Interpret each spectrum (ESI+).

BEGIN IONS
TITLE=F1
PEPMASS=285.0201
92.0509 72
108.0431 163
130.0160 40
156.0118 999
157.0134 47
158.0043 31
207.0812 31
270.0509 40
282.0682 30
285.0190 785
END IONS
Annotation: Tentatively Sulfachloropyridazine, Nc1ccc(S(=O)(=O)Nc2ccc(Cl)nn2)cc1 (C10H9ClN4O2S, [M+H]+). Class: Benzene and substituted derivatives. A better scan would help confirm this. Confidence 0.53. It comes off at 4.0 min.
Ranked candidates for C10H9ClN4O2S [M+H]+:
- Sulfachloropyridazine, Nc1ccc(S(=O)(=O)Nc2ccc(Cl)nn2)cc1 (53%)
- Sulfaclozine, Nc1ccc(S(=O)(=O)Nc2cncc(Cl)n2)cc1 (33%)
- other (14%)

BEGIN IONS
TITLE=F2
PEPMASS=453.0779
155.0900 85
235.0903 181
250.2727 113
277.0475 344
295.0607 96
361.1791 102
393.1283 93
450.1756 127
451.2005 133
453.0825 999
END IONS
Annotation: Best ion formula, uncertain: C21H18NaO10+. This ion alone may not settle the call. It comes off at 3.9 min.

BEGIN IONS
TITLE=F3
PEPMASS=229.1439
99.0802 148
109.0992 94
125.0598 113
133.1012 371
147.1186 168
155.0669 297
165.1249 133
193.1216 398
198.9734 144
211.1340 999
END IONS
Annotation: Fragment formulas: 211.1340 C12H19O3+, 193.1216 C12H17O2+, 133.1012 C10H13+, 99.0802 C6H11O+. Likely formula C12H20O4 ([M+H]+, ion C12H21O4+). Confidence 0.82. It comes off at 3.9 min.

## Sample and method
Source: Mus musculus
Acquired on: Bruker impact HD (Q-TOF)
Preparation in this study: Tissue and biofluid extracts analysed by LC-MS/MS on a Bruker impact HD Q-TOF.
This injection: material: urine; treatment: poly(I:C) (maternal immune stimulation); time: embryonic day 17.5
Study: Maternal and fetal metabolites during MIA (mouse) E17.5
Tags: Microbiome, pregnancy, fetomaternal
